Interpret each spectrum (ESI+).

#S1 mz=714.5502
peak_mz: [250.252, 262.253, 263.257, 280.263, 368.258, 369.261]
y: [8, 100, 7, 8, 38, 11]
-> Tentatively the lipid HexCer 34:2;O3 (C40H75NO9, [M+H]+). (p = 0.68). tR 11.4 min.
Peak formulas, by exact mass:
- 368.258 C24H34NO2+
- 280.263 C18H34NO+
- 262.253 C18H32N+
- 250.252 C17H32N+

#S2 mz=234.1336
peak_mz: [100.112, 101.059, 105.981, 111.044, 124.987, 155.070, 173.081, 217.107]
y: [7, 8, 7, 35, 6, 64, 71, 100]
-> Likely Lactone G (AA-DEG), O=C1CCCCC(=O)OCCOCCO1 (C10H16O5, [M+NH4]+). (p = 0.84). tR 11.5 min.
Peak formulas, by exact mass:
- 217.107 C10H17O5+ (NH3 lost)
- 173.081 C8H13O4+ (C2H7NO lost)
- 155.070 C8H11O3+ (C2H9NO2 lost)
- 111.044 C6H7O2+ (C4H13NO3 lost)
- 101.059 C5H9O2+ (C5H11NO3 lost)
Ranked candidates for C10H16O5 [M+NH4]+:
- Lactone G (AA-DEG), O=C1CCCCC(=O)OCCOCCO1 0.84
- none of these 0.16

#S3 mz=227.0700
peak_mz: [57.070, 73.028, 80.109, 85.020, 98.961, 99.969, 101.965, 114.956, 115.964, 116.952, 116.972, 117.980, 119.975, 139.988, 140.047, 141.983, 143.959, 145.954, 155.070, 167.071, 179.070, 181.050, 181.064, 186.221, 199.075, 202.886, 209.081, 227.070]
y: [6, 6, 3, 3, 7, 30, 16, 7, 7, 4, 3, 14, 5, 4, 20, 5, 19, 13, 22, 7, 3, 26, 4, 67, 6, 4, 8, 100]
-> The ion is C12H12NaO3+. Another ion of the same compound would help confirm this. Some main peaks are unassigned, so the spectrum may be mixed. tR 11.5 min.

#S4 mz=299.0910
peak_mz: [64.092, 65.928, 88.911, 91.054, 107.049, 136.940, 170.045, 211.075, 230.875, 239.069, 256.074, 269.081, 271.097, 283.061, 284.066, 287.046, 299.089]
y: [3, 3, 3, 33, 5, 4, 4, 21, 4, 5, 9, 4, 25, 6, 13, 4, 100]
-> Best ion formula, uncertain: C17H15O5+. (p = 0.79). tR 11.5 min.
Peak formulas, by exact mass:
- 299.089 C17H15O5+ precursor
- 283.061 C16H11O5+ (CH4 lost)
- 271.097 C16H15O4+ (CO lost)
- 269.081 C16H13O4+ (CH2O lost)
- 239.069 C15H11O3+ (C2H4O2 lost)
- 211.075 C14H11O2+ (C3H4O3 lost)
- 107.049 C7H7O+ (C10H8O4 lost)
- 91.054 C7H7+

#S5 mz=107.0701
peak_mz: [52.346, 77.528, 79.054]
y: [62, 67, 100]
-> Best ion formula, uncertain: C4H11O3+. A better scan would help confirm this. tR 11.5 min.

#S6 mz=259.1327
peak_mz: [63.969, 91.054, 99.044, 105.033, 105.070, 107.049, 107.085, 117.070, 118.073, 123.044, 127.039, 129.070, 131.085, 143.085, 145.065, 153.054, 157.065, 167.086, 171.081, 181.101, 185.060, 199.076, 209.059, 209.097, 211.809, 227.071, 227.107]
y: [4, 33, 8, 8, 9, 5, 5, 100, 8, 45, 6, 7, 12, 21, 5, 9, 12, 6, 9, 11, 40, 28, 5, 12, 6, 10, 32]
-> Best ion formula, uncertain: C16H19O3+. (p = 0.84). tR 11.5 min.
Peak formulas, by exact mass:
- 227.107 C15H15O2+ (CH4O lost)
- 209.097 C15H13O+ (CH6O2 lost)
- 199.076 C13H11O2+ (C3H8O lost)
- 185.060 C12H9O2+ (C4H10O lost)
- 181.101 C14H13+ (C2H6O3 lost)
- 171.081 C12H11O+ (C4H8O2 lost)
- 167.086 C13H11+ (C3H8O3 lost)
- 157.065 C11H9O+ (C5H10O2 lost)
- 153.054 C8H9O3+ (C8H10 lost)
- 145.065 C10H9O+ (C6H10O2 lost)
- 143.085 C11H11+ (C5H8O3 lost)
- 131.085 C10H11+ (C6H8O3 lost)
- 129.070 C10H9+ (C6H10O3 lost)
- 127.039 C6H7O3+ (C10H12 lost)
- 123.044 C7H7O2+ (C9H12O lost)
- 117.070 C9H9+ (C7H10O3 lost)
- 107.085 C8H11+ (C8H8O3 lost)
- 107.049 C7H7O+ (C9H12O2 lost)
- 105.070 C8H9+ (C8H10O3 lost)
- 105.033 C7H5O+ (C9H14O2 lost)
- 99.044 C5H7O2+ (C11H12O lost)
- 91.054 C7H7+ (C9H12O3 lost)

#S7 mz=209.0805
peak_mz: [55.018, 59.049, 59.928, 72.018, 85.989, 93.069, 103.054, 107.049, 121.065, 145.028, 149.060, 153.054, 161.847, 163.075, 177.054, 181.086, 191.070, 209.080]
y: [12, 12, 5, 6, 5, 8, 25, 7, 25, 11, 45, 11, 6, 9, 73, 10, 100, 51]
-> Tentatively Sinapaldehyde, COc1cc(C=CC=O)cc(OC)c1O (C11H12O4, [M+H]+). Likely class: Phenols. (p = 0.59). tR 11.6 min.
Peak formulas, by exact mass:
- 209.080 C11H13O4+ precursor
- 191.070 C11H11O3+ (H2O lost)
- 181.086 C10H13O3+ (CO lost)
- 177.054 C10H9O3+ (CH4O lost)
- 163.075 C10H11O2+ (CH2O2 lost)
- 153.054 C8H9O3+ (C3H4O lost)
- 149.060 C9H9O2+ (C2H4O2 lost)
- 145.028 C9H5O2+ (C2H8O2 lost)
- 121.065 C8H9O+ (C3H4O3 lost)
- 107.049 C7H7O+ (C4H6O3 lost)
- 103.054 C8H7+ (C3H6O4 lost)
- 93.069 C7H9+ (C4H4O4 lost)
- 59.049 C3H7O+ (C8H6O3 lost)
- 55.018 C3H3O+ (C8H10O3 lost)
Ranked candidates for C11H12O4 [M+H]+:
- Sinapaldehyde, COc1cc(C=CC=O)cc(OC)c1O 0.59
- none of these 0.41

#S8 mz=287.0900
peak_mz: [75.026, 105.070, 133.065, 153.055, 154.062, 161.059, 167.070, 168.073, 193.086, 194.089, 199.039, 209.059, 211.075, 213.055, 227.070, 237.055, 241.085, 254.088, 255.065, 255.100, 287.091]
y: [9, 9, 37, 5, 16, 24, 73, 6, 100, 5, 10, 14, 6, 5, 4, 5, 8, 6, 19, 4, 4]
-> Best ion formula, uncertain: C16H15O5+. (p = 0.57). tR 11.6 min.
Peak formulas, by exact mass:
- 287.091 C16H15O5+ precursor
- 255.065 C15H11O4+ (CH4O lost)
- 241.085 C15H13O3+ (CH2O2 lost)
- 237.055 C15H9O3+ (CH6O2 lost)
- 227.070 C14H11O3+ (C2H4O2 lost)
- 213.055 C13H9O3+ (C3H6O2 lost)
- 211.075 C14H11O2+ (C2H4O3 lost)
- 209.059 C14H9O2+ (C2H6O3 lost)
- 199.039 C12H7O3+ (C4H8O2 lost)
- 167.070 C9H11O3+ (C7H4O2 lost)
- 161.059 C10H9O2+ (C6H6O3 lost)
- 153.055 C8H9O3+ (C8H6O2 lost)
- 133.065 C9H9O+ (C7H6O4 lost)
- 105.070 C8H9+ (C8H6O5 lost)

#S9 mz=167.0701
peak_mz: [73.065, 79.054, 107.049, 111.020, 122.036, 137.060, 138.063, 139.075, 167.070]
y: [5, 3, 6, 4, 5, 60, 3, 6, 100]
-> Ion C9H11O3+, likely [M+H]+ of C9H10O3; structure open. (p = 0.73). tR 11.6 min.
Peak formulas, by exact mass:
- 167.070 C9H11O3+ precursor
- 139.075 C8H11O2+ (CO lost)
- 137.060 C8H9O2+ (CH2O lost)
- 107.049 C7H7O+ (C2H4O2 lost)
- 79.054 C6H7+ (C3H4O3 lost)

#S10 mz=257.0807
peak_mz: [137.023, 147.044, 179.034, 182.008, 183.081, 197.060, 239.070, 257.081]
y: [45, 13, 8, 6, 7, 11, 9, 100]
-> Tentatively isoliquiritigenin, O=C(C=Cc1ccc(O)cc1)c1ccc(O)cc1O or a related isomer (C15H12O4, [M+H]+). (p = 0.62). tR 11.6 min.
Peak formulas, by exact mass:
- 257.081 C15H13O4+ precursor
- 239.070 C15H11O3+ (H2O lost)
- 197.060 C13H9O2+ (C2H4O2 lost)
- 183.081 C13H11O+ (C2H2O3 lost)
- 179.034 C9H7O4+ (C6H6 lost)
- 147.044 C9H7O2+ (C6H6O2 lost)
- 137.023 C7H5O3+ (C8H8O lost)
Ranked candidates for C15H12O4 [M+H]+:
- isoliquiritigenin, O=C(C=Cc1ccc(O)cc1)c1ccc(O)cc1O 0.18
- O=C1C(=C2C=CC(O)=CC2)COc2cc(O)ccc21 0.09
- Liquiritigenin, O=C1CC(c2ccc(O)cc2)Oc2cc(O)ccc21 0.08
- none of these 0.65

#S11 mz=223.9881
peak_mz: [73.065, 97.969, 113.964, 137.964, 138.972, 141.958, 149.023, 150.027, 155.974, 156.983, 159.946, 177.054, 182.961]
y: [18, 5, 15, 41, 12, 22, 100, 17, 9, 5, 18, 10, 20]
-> Reads as inorganic or metal-containing ion. (p = 0.80). tR 11.7 min.

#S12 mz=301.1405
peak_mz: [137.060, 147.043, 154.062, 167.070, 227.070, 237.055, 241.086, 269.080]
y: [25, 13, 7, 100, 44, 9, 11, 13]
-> Best ion formula, uncertain: C16H22NaO4+. (p = 0.68). tR 11.7 min.
Peak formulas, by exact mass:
- 241.086 C13H14NaO3+ (C3H8O lost)
- 227.070 C12H12NaO3+ (C4H10O lost)
- 167.070 C9H11O3+ (C7H11NaO lost)
- 137.060 C8H9O2+ (C8H13NaO2 lost)

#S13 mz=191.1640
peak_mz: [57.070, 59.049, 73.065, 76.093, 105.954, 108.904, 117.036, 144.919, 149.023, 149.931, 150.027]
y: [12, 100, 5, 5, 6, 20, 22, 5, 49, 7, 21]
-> Ion C10H23O3+, likely [M+H]+ of C10H22O3; structure open. Some main peaks are unassigned, so the spectrum may be mixed. tR 11.7 min.

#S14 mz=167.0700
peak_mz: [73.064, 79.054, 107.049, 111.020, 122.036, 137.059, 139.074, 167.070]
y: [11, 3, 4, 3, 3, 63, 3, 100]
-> Ion C9H11O3+, likely [M+H]+ of C9H10O3; structure open. (p = 0.73). tR 12.0 min.
Peak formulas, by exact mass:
- 167.070 C9H11O3+ precursor
- 139.074 C8H11O2+ (CO lost)
- 137.059 C8H9O2+ (CH2O lost)
- 107.049 C7H7O+ (C2H4O2 lost)
- 79.054 C6H7+ (C3H4O3 lost)

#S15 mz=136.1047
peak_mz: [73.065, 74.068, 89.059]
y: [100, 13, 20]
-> Likely 2-(2-Ethoxyethoxy)ethanol, CCOCCOCCO (C6H14O3, [M+H]+). Likely class: Organooxygen compounds. The selected precursor is its M+1 isotope peak. (p = 0.71). tR 12.0 min.

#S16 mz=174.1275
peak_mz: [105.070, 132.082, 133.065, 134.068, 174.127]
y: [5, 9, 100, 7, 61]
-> Best ion formula, uncertain: C12H16N+. Some main peaks are unassigned, so the spectrum may be mixed. tR 12.1 min.

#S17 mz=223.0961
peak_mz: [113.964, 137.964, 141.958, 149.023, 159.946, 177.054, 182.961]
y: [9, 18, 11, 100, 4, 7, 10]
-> Tentatively Diethyl phthalate, CCOC(=O)c1ccccc1C(=O)OCC (C12H14O4, [M+H]+). Likely class: Benzene and substituted derivatives. (p = 0.58). tR 12.1 min.
Peak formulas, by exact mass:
- 177.054 C10H9O3+ (C2H6O lost)
- 149.023 C8H5O3+ (C4H10O lost)
Ranked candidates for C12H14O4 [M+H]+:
- Diethyl phthalate, CCOC(=O)c1ccccc1C(=O)OCC 0.58
- none of these 0.42

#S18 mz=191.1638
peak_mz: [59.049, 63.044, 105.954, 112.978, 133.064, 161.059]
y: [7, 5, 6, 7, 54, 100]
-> The ion is C10H23O3+. A better scan would help confirm this. Some main peaks are unassigned, so the spectrum may be mixed. tR 12.1 min.

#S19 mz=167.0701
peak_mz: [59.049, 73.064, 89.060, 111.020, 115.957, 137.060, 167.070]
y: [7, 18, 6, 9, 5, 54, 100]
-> Ion C9H11O3+, likely [M+H]+ of C9H10O3; structure open. (p = 0.86). tR 12.5 min.
Peak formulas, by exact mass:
- 167.070 C9H11O3+ precursor
- 137.060 C8H9O2+ (CH2O lost)
- 59.049 C3H7O+ (C6H4O2 lost)

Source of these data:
Organisms in the study include: Bacteria, Fungi
Instrument: Q Exactive Plus
Preparation in this study: Wood shavings (20 mg) extracted in 50/50 methanol/water overnight; swabs extracted in ethanol; dried and reconstituted in 5% acetonitrile/water with 0.1% formic acid; reverse phase LC-MS/MS on Q Exactive Plus.
Method: reverse phase LC-MS/MS, Q Exactive Plus
Material: wood shavings extract
Extract: 50% methanol soak
Study: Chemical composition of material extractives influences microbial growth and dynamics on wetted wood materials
Keywords: metabolomics, built environment, wood
